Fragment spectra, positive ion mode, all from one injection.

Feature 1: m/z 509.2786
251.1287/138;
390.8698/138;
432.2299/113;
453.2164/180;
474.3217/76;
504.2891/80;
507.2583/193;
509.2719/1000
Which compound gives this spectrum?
Best ion formula, uncertain: C29H43NaO4P+. Another ion of the same compound would help confirm this. tR 6.9 min.

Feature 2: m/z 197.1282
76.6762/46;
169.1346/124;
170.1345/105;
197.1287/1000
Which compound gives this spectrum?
Best ion formula, uncertain: C10H17N2O2+. A better scan would help confirm this. tR 6.9 min.

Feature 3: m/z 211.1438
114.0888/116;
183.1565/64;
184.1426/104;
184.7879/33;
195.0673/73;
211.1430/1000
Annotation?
Best ion formula, uncertain: C11H19N2O2+. tR 7.0 min.

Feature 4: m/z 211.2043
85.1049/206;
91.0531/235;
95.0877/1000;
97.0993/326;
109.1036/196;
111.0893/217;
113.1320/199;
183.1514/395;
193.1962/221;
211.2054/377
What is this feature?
Best ion formula, uncertain: C14H27O+. tR 7.0 min.

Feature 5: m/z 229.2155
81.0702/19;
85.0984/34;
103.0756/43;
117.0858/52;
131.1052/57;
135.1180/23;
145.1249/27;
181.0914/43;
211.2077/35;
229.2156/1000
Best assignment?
Likely formula C14H28O2 ([M+H]+, ion C14H29O2+). tR 7.0 min.

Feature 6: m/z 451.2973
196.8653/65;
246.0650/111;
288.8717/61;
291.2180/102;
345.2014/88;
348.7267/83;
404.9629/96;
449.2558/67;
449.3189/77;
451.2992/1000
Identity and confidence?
Best ion formula, uncertain: C24H44NaO6+. Another ion of the same compound would help confirm this. tR 7.0 min.

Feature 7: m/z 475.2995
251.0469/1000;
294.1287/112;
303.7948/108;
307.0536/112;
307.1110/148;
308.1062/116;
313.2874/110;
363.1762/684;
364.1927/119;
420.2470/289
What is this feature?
The ion is C28H44O4P+. A better scan would help confirm this. Much of the strong signal is not assigned to this ion. tR 7.2 min.

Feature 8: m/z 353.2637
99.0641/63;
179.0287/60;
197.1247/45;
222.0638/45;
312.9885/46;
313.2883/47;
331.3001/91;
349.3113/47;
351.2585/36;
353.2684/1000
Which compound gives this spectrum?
Best ion formula, uncertain: C19H38NaO4+. Another ion of the same compound would help confirm this. tR 7.2 min.

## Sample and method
Organism or sample type: Staphylococcus epidermidis
Acquired on: maXis
Preparation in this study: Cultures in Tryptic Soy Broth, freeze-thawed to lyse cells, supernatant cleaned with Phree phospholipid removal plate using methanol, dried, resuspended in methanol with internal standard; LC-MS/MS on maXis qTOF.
Sample metadata: medium: Tryptic Soy Broth; extract: methanol; setting: healthy human skin isolate; material: bacterial culture supernatant extract
Data set: Staphylococcus healthy skin isolates
Accession: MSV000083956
